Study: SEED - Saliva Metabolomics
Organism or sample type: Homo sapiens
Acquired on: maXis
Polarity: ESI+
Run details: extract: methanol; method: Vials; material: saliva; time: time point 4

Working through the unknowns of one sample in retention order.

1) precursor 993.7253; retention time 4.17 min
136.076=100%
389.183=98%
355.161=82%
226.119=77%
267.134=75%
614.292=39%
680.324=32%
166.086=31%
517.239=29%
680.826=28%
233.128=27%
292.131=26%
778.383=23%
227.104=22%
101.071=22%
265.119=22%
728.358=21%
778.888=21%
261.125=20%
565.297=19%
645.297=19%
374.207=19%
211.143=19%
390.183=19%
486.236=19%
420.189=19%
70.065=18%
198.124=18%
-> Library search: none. No confident formula. Low-mass fragments fit 101.071 C4H9N2O+, 70.065 C4H8N+.

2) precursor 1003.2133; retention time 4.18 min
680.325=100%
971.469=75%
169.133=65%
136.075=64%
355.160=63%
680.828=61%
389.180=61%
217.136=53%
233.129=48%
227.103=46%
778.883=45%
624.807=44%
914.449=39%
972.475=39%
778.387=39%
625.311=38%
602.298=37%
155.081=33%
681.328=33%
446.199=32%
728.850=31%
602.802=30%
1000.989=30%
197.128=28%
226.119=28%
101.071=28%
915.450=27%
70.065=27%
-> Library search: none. No confident formula. Low-mass fragments fit 101.071 C4H9N2O+, 70.065 C4H8N+.

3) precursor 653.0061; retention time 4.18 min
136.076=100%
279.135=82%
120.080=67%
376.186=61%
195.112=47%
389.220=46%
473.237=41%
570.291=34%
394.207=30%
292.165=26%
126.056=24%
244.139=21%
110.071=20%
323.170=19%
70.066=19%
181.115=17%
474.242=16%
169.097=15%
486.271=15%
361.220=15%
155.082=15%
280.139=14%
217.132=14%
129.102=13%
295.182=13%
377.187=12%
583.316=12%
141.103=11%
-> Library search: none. No confident formula. Low-mass fragments fit 126.056 C6H8NO2+, 70.066 C4H8N+.

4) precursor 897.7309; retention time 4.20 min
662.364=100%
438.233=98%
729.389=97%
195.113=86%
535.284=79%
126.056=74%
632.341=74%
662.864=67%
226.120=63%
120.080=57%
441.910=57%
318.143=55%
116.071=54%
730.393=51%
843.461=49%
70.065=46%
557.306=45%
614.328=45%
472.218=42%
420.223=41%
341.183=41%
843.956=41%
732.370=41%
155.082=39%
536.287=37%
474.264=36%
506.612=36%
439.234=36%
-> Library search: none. No confident formula. Low-mass fragments fit 116.071 C5H10NO2+, 70.065 C4H8N+.

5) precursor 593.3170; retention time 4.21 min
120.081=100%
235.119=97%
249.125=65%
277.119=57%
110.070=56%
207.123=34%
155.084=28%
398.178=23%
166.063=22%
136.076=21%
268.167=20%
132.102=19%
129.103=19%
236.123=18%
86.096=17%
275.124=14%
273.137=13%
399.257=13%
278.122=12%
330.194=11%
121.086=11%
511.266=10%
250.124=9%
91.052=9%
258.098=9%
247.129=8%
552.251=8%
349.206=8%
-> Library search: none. No confident formula. Low-mass fragments fit 120.081 C8H10N+, 86.096 C5H12N+.

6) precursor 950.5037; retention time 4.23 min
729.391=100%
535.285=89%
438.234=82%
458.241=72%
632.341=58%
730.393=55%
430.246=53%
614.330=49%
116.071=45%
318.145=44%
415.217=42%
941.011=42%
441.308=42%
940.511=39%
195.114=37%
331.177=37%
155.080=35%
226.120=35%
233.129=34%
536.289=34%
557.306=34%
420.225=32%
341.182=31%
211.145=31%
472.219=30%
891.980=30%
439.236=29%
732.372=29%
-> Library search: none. No confident formula. Low-mass fragments fit 116.071 C5H10NO2+.

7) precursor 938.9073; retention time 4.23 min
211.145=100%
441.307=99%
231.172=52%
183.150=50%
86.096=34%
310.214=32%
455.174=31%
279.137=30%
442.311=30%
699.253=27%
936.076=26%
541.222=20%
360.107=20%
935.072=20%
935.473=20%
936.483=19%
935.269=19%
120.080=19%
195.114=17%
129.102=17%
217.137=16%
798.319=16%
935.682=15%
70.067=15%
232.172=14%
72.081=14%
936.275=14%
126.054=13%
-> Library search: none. No confident formula. Low-mass fragments fit 86.096 C5H12N+, 72.081 C4H10N+, 70.067 C4H8N+.

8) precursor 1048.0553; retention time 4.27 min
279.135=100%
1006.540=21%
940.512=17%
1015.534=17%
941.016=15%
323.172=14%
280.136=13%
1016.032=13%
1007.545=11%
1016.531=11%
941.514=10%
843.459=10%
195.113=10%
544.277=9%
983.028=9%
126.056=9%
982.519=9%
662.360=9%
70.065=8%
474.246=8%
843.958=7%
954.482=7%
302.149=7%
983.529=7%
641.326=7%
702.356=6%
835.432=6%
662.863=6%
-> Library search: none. No confident formula. Neutral losses: CH4O to 1016.032. Low-mass fragments fit 70.065 C4H8N+.

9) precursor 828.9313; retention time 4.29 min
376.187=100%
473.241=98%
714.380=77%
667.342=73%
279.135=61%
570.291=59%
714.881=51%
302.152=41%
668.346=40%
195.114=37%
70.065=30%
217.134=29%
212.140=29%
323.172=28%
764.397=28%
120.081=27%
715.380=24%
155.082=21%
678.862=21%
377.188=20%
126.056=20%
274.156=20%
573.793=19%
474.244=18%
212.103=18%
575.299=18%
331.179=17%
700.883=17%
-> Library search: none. No confident formula. Low-mass fragments fit 120.081 C8H10N+, 70.065 C4H8N+.

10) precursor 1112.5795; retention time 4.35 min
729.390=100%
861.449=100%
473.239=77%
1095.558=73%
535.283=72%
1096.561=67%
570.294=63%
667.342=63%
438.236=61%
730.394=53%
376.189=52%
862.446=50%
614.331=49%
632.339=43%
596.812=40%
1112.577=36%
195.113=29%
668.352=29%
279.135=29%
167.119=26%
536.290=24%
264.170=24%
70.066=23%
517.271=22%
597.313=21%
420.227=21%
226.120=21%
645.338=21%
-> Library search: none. No confident formula. Neutral losses: NH3 to 1095.558. Low-mass fragments fit 70.066 C4H8N+.

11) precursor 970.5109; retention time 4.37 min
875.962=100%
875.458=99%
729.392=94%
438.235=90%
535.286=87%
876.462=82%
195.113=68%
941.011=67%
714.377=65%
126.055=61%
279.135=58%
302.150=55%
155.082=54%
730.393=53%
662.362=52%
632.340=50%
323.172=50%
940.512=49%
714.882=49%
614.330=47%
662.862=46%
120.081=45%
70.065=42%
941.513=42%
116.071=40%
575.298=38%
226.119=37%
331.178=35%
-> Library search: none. No confident formula. Low-mass fragments fit 120.081 C8H10N+, 116.071 C5H10NO2+, 70.065 C4H8N+.

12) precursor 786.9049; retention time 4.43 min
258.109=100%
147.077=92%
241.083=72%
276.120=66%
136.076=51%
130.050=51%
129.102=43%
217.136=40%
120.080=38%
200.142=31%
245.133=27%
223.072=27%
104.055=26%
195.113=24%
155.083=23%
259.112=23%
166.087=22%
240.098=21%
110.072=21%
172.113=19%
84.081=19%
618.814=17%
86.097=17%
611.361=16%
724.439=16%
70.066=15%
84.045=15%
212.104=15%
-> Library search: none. No confident formula. Low-mass fragments fit 172.113 C12H14N+, 130.050 C5H8NO3+, 86.097 C5H12N+, 84.081 C5H10N+, 84.045 C4H6NO+, 70.066 C4H8N+.

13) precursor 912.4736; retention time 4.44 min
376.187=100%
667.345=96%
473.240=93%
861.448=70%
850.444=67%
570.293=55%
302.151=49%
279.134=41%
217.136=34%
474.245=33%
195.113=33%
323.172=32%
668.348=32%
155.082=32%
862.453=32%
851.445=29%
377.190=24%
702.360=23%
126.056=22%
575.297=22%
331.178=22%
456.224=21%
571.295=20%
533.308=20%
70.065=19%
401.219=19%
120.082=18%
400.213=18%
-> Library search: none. No confident formula. Low-mass fragments fit 120.082 C8H10N+, 70.065 C4H8N+.

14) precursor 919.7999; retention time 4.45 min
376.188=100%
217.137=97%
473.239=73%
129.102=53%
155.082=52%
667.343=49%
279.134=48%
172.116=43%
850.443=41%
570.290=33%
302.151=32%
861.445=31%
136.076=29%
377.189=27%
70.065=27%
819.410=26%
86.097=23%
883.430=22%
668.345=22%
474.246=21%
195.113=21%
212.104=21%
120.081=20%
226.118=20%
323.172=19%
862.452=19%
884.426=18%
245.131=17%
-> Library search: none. No confident formula. Low-mass fragments fit 120.081 C8H10N+, 86.097 C5H12N+, 70.065 C4H8N+.

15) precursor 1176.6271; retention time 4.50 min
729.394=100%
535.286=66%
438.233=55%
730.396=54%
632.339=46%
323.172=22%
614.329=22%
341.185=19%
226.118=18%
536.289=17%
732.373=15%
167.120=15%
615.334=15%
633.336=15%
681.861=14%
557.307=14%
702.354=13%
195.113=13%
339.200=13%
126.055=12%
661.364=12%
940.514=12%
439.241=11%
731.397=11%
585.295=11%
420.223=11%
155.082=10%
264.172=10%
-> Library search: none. No confident formula. Low-mass fragments fit 167.120 C9H15N2O+.

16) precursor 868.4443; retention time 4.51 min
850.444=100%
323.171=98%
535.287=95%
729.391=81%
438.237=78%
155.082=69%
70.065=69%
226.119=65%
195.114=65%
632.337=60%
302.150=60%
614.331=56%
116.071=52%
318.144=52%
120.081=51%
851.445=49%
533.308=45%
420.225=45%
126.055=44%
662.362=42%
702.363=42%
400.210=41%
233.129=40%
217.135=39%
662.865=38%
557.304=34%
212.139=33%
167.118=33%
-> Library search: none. No confident formula. Low-mass fragments fit 120.081 C8H10N+, 116.071 C5H10NO2+, 70.065 C4H8N+.

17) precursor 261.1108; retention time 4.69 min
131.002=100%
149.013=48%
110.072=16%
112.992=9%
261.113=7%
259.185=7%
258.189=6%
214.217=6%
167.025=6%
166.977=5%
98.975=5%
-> Likely calcium adduct ion: CaC7H22N2O4Na+.

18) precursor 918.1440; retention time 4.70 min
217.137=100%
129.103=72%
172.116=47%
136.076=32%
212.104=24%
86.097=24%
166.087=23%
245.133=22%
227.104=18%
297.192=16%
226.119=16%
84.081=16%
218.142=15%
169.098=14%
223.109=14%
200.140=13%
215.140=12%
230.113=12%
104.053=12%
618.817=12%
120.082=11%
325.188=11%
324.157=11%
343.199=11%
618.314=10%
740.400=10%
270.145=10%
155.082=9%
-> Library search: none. No confident formula. Low-mass fragments fit 120.082 C8H10N+, 86.097 C5H12N+, 84.081 C5H10N+.

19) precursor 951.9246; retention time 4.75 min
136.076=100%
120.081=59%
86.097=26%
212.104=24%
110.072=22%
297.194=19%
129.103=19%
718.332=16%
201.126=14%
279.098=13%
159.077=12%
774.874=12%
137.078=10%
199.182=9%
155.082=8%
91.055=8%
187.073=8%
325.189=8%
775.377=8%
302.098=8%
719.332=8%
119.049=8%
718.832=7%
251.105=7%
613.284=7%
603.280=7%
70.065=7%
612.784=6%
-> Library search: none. No confident formula. Low-mass fragments fit 120.081 C8H10N+, 91.055 C7H7+, 86.097 C5H12N+, 70.065 C4H8N+.
